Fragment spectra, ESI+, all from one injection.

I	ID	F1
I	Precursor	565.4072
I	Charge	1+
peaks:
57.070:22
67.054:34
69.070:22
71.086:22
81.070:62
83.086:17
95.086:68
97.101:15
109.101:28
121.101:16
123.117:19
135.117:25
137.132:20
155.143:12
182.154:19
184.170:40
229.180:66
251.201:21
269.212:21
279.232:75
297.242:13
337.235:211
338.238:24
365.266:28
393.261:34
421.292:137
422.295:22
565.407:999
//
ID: Fragments: 421.292 C23H42NaO5+, 337.235 C18H34NaO4+. Ion formula probably C31H58NaO7+. Observed at 9.6 min.

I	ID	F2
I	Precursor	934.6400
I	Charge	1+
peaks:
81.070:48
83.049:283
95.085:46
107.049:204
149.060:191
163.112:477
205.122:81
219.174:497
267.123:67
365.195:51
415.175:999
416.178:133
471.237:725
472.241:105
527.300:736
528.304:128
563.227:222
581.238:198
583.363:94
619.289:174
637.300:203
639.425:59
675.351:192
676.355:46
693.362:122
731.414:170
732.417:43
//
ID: Fragment formulas: 527.300 C31H43O7+, 471.237 C27H35O7+, 415.175 C23H27O7+, 219.174 C15H23O+. Likely CC(C)(C)c1cc(CCC(=O)OCC(CO)(COC(=O)CCc2cc(C(C)(C)C)c(O)c(C(C)(C)C)c2)COC(=O)CCc2cc(C(C)(C)C)c(O)c(C(C)(C)C)c2)cc(C(C)(C)C)c1O (C56H84O10, [M+NH4]+). Estimated probability 0.75. Observed at 9.6 min.
Candidates for C56H84O10 [M+NH4]+, with the chance of each: CC(C)(C)c1cc(CCC(=O)OCC(CO)(COC(=O)CCc2cc(C(C)(C)C)c(O)c(C(C)(C)C)c2)COC(=O)CCc2cc(C(C)(C)C)c(O)c(C(C)(C)C)c2)cc(C(C)(C)C)c1O (0.75); other (0.25)

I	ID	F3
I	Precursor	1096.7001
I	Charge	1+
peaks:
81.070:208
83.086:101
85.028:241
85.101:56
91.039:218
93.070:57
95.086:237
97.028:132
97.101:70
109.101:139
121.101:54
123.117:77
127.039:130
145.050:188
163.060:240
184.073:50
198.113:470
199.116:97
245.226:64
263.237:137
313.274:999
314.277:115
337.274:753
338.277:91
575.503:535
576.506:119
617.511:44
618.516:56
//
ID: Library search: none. No formula scored well. By mass alone: 163.060 C6H11O5+, 145.050 C6H9O4+, 109.101 C8H13+, 97.028 C5H5O2+, 95.086 C7H11+, 91.039 C3H7O3+, 85.028 C4H5O2+, 81.070 C6H9+. Possible markers: 163.060 (hexose oxonium). Observed at 9.7 min.

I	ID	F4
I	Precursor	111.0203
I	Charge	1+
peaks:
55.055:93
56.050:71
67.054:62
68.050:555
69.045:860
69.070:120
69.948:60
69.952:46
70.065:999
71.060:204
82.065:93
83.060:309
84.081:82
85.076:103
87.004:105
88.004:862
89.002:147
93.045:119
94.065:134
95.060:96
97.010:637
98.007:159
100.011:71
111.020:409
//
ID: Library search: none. No formula scored well. Observed at 9.6 min.

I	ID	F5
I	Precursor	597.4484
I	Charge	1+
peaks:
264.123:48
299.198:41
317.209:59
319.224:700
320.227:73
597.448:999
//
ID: Main product ions: 319.224 C18H32NaO3+, 317.209 C18H30NaO3+, 299.198 C18H28NaO2+. Ion formula probably C36H62NaO5+. Estimated probability 0.52. Observed at 9.7 min.

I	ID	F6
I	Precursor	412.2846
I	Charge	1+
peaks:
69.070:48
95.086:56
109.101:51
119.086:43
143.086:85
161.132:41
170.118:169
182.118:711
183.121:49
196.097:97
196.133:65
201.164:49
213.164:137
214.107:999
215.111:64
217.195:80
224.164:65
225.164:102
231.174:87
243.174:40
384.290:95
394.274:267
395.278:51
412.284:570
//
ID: Fragments: 394.274 C26H36NO2+, 213.164 C16H21+, 182.118 C10H16NO2+, 170.118 C9H16NO2+. Ion formula C26H38NO3+; adduct and structure open. Likely class: Prenol lipids. Estimated probability 0.99. Observed at 9.7 min.

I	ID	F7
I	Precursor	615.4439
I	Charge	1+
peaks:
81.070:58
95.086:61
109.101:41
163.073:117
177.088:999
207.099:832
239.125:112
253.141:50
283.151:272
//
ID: Peaks explained: 283.151 C11H19N6O3+, 239.125 C9H15N6O2+, 207.099 C8H11N6O+, 177.088 C7H9N6+, 163.073 C6H7N6+, 95.086 C7H11+. Ion formula probably C30H59N6O7+. Estimated probability 0.51. Observed at 9.6 min.

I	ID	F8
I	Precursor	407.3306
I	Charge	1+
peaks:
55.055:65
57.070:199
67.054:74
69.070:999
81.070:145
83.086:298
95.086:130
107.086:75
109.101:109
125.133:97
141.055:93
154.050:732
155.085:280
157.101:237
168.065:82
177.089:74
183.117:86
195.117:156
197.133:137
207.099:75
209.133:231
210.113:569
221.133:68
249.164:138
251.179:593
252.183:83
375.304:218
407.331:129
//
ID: Fragment formulas: 251.179 C19H23+, 155.085 C12H11+, 83.086 C6H11+, 69.070 C5H9+. Ion formula probably C29H43O+. Estimated probability 0.59. Observed at 9.6 min.
Candidates for C29H46O3 [M+H-2H2O]+, with the chance of each: COC1C=C2C(=CCC3(C)C2CCC3C(C)C=CC(C)C(C)C)C2(C)CCC(O)CC12O (0.17); other (0.83)

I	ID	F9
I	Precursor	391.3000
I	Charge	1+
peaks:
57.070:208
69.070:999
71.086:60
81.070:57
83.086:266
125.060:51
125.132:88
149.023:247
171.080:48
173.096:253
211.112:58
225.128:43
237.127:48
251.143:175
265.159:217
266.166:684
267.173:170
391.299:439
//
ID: Ion formula probably C28H39O+. This ion alone may not settle the call. Estimated probability 0.56. Observed at 9.7 min.

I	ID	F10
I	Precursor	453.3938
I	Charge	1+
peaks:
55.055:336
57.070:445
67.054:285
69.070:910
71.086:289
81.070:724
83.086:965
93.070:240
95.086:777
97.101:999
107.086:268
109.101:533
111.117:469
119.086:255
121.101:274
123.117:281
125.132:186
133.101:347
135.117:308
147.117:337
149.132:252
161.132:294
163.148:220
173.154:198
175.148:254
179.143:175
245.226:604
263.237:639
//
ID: A weak lead: FA 27:2;O2 methyl ester, C28H52O4, [M+H]+. A better scan would help confirm this. Estimated probability 0.54. Observed at 9.7 min.

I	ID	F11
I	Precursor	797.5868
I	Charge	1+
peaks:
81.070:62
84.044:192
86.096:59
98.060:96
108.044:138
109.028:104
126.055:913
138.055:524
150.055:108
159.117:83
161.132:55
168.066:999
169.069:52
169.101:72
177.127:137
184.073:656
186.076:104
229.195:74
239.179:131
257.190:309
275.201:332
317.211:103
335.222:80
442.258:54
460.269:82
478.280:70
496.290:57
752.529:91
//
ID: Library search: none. No formula scored well. By mass alone: 168.066 C8H10NO3+, 159.117 C12H15+, 138.055 C7H8NO2+, 126.055 C6H8NO2+, 109.028 C6H5O2+, 108.044 C6H6NO+, 98.060 C5H8NO+, 84.044 C4H6NO+. Possible markers: 84.044 (glutamate or glutamine fragment). Observed at 9.7 min.

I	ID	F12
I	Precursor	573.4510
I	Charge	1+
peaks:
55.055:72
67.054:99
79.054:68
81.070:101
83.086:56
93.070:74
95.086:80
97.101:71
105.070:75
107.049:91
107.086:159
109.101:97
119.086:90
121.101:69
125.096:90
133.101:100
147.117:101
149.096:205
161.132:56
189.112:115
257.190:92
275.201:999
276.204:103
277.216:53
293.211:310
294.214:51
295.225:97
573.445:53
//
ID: Ion formula probably C36H61O5+. This ion alone may not settle the call. Estimated probability 0.78. Observed at 9.6 min.

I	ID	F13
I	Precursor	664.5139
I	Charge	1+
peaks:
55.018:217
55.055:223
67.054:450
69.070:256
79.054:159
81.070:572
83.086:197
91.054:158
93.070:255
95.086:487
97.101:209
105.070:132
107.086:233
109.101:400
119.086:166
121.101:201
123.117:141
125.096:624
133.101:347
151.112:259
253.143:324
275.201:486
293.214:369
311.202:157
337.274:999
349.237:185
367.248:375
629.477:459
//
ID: Fragments: 629.477 C39H65O6+, 337.274 C21H37O3+, 275.201 C18H27O2+, 125.096 C8H13O+, 95.086 C7H11+, 81.070 C6H9+. Ion formula probably C39H70NO7+. Estimated probability 0.51. Observed at 9.7 min.

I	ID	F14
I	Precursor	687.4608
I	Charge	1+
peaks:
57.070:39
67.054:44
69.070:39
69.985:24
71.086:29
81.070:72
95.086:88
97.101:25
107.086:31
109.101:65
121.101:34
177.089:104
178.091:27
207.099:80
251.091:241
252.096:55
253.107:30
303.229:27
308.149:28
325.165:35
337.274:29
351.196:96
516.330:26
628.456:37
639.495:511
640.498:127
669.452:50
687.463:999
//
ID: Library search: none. No formula scored well. By mass alone: 109.101 C8H13+, 107.086 C8H11+, 95.086 C7H11+, 81.070 C6H9+, 71.086 C5H11+, 69.070 C5H9+, 67.054 C5H7+, 57.070 C4H9+. Observed at 9.6 min.

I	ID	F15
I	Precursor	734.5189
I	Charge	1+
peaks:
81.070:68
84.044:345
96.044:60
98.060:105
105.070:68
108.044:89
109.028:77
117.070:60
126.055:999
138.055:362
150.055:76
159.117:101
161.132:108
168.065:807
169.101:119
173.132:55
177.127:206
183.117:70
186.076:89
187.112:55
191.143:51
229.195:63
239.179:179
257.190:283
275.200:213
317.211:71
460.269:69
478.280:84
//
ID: Ion formula probably C40H73NNaO9+. This ion alone may not settle the call. Estimated probability 0.68. Observed at 9.7 min.

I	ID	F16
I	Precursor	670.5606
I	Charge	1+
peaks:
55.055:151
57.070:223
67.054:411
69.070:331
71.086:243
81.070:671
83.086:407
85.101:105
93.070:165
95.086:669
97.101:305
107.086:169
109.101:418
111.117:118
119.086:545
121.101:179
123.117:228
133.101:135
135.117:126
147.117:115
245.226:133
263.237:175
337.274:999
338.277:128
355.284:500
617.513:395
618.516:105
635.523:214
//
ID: Fragment formulas: 337.274 C21H37O3+, 95.086 C7H11+, 81.070 C6H9+. Ion C39H76NO7+, likely [M+NH4]+ of C39H72O7; structure open. Estimated probability 0.99. Observed at 9.8 min.

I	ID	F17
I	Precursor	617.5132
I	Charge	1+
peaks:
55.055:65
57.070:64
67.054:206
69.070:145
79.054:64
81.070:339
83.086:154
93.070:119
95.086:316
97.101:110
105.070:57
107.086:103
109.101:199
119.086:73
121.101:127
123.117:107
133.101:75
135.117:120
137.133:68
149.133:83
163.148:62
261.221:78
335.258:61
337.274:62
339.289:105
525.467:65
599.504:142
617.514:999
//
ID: Peaks explained: 95.086 C7H11+, 81.070 C6H9+. Ion formula probably C39H69O5+. Estimated probability 0.70. Observed at 9.8 min.

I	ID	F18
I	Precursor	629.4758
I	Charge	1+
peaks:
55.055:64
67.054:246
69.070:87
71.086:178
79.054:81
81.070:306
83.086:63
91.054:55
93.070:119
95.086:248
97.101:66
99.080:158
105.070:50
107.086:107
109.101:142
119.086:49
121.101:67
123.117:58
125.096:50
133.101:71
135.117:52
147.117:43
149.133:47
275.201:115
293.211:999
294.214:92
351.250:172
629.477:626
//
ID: Ion formula probably C39H65O6+. A better scan would help confirm this. Estimated probability 0.87. Observed at 9.6 min.

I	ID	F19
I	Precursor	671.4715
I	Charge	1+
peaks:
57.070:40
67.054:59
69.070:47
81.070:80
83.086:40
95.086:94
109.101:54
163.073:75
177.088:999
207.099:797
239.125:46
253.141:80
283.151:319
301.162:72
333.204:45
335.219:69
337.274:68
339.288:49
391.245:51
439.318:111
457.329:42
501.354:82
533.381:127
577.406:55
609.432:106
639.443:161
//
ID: Ion formula probably C40H64NO7+. What was isolated is the M+1 isotope of that ion. Observed at 9.7 min.

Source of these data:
Organism: Alternaria
MS platform: Q Exactive
Preparation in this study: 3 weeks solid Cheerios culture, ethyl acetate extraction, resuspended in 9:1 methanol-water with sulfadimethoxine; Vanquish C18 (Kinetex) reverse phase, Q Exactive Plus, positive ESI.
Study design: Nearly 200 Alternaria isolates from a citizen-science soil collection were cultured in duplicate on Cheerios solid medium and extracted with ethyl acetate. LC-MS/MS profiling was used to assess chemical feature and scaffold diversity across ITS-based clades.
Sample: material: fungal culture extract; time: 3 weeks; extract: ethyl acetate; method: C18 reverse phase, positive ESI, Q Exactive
Title: Chemical and Genetic Fungal Diversity
